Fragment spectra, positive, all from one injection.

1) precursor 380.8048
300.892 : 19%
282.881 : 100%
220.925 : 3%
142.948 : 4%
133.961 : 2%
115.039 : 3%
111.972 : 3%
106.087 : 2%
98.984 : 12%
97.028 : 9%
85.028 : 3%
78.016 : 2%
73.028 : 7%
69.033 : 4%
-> Reads as inorganic or metal-containing ion. (p = 0.65). It comes off at 0.8 min.

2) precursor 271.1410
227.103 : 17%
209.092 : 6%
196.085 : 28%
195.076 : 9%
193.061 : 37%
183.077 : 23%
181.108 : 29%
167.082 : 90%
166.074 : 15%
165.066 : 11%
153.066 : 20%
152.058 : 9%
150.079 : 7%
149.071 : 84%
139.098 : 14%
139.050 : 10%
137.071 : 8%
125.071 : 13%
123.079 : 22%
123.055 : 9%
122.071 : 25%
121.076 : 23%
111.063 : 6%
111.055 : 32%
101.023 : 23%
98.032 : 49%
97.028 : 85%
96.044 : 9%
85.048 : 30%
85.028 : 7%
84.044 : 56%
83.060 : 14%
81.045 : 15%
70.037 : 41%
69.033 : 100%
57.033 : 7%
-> Candidate ion formulas, none certain: C11H19N4O4+ 0.14. Mass differences fit C5H8O4 to 139.098. Small ions: 167.082 C8H11N2O2+, 153.066 C7H9N2O2+, 139.098 C6H11N4+, 139.050 C6H7N2O2+, 137.071 C7H9N2O+, 125.071 C6H9N2O+, 123.055 C6H7N2O+, 122.071 C6H8N3+, 121.076 C7H9N2+, 111.055 C5H7N2O+, 97.028 C5H5O2+, 96.044 C5H6NO+, 85.028 C4H5O2+, 84.044 C4H6NO+, 83.060 C4H7N2+, 81.045 C4H5N2+, 69.033 C4H5O+, 57.033 C3H5O+. It comes off at 0.8 min.

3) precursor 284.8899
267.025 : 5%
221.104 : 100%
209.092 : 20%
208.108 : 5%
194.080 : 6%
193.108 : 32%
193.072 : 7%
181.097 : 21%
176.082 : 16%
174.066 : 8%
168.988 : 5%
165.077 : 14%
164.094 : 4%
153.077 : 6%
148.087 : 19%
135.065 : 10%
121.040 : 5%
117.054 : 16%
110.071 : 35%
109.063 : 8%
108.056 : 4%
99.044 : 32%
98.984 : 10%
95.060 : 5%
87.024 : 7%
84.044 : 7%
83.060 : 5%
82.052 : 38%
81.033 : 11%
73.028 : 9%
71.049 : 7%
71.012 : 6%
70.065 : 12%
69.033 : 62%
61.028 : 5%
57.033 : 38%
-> Small ions: 84.044 C4H6NO+, 83.060 C4H7N2+, 73.028 C3H5O2+, 71.012 C3H3O2+, 70.065 C4H8N+, 61.028 C2H5O2+, 57.033 C3H5O+. It comes off at 0.8 min.

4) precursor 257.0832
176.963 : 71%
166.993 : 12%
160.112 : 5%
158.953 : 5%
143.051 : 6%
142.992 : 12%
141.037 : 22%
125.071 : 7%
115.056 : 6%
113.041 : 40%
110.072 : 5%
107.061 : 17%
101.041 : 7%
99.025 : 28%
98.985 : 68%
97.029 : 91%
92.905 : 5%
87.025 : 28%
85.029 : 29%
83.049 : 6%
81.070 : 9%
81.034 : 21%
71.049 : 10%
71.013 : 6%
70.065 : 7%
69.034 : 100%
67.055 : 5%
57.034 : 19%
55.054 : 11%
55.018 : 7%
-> Small ions: 97.029 C5H5O2+, 85.029 C4H5O2+, 83.049 C5H7O+, 81.070 C6H9+, 81.034 C5H5O+, 71.049 C4H7O+, 71.013 C3H3O2+, 69.034 C4H5O+, 57.034 C3H5O+, 55.054 C4H7+, 55.018 C3H3O+. It comes off at 0.8 min.

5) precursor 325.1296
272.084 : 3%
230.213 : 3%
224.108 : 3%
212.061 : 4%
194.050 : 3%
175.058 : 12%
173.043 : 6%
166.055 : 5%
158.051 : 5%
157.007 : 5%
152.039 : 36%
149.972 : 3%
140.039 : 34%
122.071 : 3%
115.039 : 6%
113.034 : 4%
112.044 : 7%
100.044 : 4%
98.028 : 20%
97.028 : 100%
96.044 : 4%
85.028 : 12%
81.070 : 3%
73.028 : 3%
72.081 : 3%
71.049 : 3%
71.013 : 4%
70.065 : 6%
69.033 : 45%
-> Small ions: 115.039 C5H7O3+, 97.028 C5H5O2+, 85.028 C4H5O2+, 70.065 C4H8N+, 69.033 C4H5O+. It comes off at 0.8 min.

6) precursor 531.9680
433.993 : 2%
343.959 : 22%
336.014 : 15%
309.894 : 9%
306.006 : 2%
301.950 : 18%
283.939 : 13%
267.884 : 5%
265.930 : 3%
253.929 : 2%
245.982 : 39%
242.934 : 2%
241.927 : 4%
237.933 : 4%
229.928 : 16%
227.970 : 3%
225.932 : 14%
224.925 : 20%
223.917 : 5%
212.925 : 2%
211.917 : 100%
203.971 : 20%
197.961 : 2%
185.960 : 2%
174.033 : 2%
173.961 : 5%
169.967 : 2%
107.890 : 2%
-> Reads as inorganic or metal-containing ion. (p = 0.65). It comes off at 0.9 min.

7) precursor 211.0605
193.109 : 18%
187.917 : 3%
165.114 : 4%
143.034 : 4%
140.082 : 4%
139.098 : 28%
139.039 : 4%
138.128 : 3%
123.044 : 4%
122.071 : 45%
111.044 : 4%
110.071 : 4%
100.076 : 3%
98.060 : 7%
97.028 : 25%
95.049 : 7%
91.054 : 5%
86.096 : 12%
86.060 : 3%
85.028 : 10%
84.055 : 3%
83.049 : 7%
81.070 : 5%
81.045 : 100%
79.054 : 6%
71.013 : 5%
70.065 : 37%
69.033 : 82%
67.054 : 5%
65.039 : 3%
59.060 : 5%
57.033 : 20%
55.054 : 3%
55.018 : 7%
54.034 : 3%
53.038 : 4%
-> Small ions: 97.028 C5H5O2+, 95.049 C6H7O+, 91.054 C7H7+, 85.028 C4H5O2+, 83.049 C5H7O+, 81.045 C4H5N2+, 79.054 C6H7+, 69.033 C4H5O+, 67.054 C5H7+, 57.033 C3H5O+, 55.018 C3H3O+. It comes off at 0.9 min.

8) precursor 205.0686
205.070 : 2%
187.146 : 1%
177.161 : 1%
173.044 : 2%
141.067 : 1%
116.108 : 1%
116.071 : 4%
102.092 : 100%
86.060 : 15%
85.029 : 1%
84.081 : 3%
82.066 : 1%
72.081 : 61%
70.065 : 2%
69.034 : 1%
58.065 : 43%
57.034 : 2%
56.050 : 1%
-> Small ions: 86.060 C4H8NO+, 58.065 C3H8N+. It comes off at 0.9 min.

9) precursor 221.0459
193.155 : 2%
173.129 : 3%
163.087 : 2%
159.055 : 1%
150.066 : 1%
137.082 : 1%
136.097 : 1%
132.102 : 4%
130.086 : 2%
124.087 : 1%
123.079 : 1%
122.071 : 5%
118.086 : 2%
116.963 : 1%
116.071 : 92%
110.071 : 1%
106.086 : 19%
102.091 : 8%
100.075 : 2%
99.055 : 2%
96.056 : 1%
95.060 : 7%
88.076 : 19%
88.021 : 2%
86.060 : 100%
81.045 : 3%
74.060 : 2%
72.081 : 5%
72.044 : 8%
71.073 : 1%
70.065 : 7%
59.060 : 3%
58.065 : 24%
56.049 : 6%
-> Small ions: 95.060 C5H7N2+, 56.049 C3H6N+. It comes off at 0.9 min.

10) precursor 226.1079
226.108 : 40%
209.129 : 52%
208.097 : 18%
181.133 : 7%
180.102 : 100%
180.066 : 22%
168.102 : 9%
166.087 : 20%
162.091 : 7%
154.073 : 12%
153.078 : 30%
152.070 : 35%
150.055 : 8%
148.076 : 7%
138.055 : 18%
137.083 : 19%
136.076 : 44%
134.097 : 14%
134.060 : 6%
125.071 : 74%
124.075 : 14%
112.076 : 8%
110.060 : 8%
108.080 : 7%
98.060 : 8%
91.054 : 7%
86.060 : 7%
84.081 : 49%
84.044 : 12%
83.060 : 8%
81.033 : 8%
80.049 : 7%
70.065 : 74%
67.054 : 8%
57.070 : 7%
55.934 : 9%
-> Ion C11H16NO4+, likely [M+H]+ of C11H15NO4; structure open. (p = 0.83). It comes off at 0.9 min.
Structure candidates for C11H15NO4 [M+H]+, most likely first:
- CC1=CC(=O)C(N(CCO)CCO)=CC1=O: 6%
- CC1=CC2(O)OCCN(CCO)C2=CC1=O: 4%
- not listed: 90%
Peak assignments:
- 57.070: C4H9+ loss of C7H7NO4
- 67.054: C5H7+ loss of C6H9NO4
- 70.065: C4H8N+ loss of C7H8O4
- 80.049: C5H6N+ loss of C6H10O4
- 81.033: C5H5O+ loss of C6H11NO3
- 84.044: C4H6NO+ loss of C7H10O3
- 84.081: C5H10N+ loss of C6H6O4
- 86.060: C4H8NO+ loss of C7H8O3
- 91.054: C7H7+ loss of C4H9NO4
- 98.060: C5H8NO+ loss of C6H8O3
- 108.080: C7H10N+ loss of C4H6O4
- 110.060: C6H8NO+ loss of C5H8O3
- 112.076: C6H10NO+ loss of C5H6O3
- 124.075: C7H10NO+ loss of C4H6O3
- 134.060: C8H8NO+ loss of C3H8O3
- 134.097: C9H12N+ loss of C2H4O4
- 136.076: C8H10NO+ loss of C3H6O3
- 137.083: C8H11NO+•
- 138.055: C7H8NO2+ loss of C4H8O2
- 148.076: C9H10NO+ loss of C2H6O3
- 150.055: C8H8NO2+ loss of C3H8O2
- 152.070: C8H10NO2+ loss of C3H6O2
- 153.078: C8H11NO2+•
- 162.091: C10H12NO+ loss of CH2O2 + H2O
- 166.087: C9H12NO2+ loss of C2H4O2
- 168.102: C9H14NO2+ loss of C2H2O2
- 180.066: C9H10NO3+ loss of C2H6O
- 180.102: C10H14NO2+ loss of CH2O2
- 208.097: C11H14NO3+ loss of H2O
- 226.108: C11H16NO4+ (precursor)

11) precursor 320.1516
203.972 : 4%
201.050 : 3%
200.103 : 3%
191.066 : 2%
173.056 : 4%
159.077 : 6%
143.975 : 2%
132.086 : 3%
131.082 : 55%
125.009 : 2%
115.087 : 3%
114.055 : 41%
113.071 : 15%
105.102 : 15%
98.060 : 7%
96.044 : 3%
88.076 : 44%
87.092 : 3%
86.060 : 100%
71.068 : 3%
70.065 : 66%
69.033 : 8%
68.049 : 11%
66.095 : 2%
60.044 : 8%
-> Small ions: 114.055 C5H8NO2+, 113.071 C5H9N2O+, 105.102 C4H13N2O+, 98.060 C5H8NO+, 88.076 C4H10NO+, 86.060 C4H8NO+, 70.065 C4H8N+, 69.033 C4H5O+, 68.049 C4H6N+, 60.044 C2H6NO+. It comes off at 0.9 min.

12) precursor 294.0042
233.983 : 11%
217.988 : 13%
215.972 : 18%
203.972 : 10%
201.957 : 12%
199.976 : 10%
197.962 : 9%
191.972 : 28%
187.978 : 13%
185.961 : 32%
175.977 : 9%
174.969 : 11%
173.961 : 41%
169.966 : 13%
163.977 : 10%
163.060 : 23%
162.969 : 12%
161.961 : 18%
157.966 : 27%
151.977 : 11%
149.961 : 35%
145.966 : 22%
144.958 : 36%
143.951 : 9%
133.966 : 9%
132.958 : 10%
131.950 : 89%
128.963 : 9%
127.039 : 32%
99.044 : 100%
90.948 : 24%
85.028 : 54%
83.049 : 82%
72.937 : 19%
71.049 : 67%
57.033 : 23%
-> Reads as inorganic or metal-containing ion. (p = 0.80). It comes off at 1.0 min.

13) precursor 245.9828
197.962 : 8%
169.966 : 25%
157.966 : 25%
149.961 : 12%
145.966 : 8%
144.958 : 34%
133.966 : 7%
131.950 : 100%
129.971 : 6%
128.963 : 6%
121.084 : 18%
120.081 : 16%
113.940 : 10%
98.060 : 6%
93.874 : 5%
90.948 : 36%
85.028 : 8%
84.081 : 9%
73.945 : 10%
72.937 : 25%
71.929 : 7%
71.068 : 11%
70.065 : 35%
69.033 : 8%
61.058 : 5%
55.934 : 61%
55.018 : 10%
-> Reads as inorganic or metal-containing ion. (p = 0.80). It comes off at 1.0 min.

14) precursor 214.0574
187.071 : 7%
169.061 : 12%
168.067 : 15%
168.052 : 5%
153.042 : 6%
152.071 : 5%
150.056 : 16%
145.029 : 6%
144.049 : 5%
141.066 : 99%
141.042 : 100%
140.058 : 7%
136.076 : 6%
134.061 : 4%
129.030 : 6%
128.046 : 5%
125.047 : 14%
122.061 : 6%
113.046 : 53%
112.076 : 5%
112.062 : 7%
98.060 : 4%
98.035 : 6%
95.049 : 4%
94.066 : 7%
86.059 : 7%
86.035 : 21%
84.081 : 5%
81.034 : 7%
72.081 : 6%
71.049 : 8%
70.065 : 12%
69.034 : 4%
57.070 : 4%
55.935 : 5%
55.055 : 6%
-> Ion C6H8N5O4+, likely [M+H]+ of C6H7N5O4; structure open. It comes off at 1.1 min.

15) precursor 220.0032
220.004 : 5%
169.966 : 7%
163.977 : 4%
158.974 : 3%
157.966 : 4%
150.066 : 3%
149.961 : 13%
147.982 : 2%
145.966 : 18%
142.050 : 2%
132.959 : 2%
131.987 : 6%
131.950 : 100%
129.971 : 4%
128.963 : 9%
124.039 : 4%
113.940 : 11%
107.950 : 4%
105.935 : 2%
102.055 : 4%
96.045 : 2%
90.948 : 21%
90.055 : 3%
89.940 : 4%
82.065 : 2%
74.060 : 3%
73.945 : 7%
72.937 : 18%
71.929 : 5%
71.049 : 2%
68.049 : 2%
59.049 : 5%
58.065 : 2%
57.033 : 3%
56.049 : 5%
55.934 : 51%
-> Reads as inorganic or metal-containing ion. (p = 0.80). It comes off at 1.1 min.

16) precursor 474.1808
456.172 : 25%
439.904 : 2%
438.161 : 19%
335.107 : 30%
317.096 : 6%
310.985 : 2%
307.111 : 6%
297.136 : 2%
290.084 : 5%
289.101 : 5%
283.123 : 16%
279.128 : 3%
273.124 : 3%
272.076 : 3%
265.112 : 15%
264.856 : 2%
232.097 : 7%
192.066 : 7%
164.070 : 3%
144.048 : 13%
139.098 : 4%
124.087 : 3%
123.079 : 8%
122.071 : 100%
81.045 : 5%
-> Candidate ion formulas, none certain: C22H28N5O5S+ 0.12. Small ions: 122.071 C6H8N3+, 81.045 C4H5N2+. It comes off at 1.1 min.

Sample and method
Organism: Burkholderia
MS platform: Orbitrap ID-X
Preparation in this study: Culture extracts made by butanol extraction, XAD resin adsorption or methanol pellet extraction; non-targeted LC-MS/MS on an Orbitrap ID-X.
This injection: method: Orbitrap ID-X LC-MS/MS; extract: butanol; medium: M9
Project: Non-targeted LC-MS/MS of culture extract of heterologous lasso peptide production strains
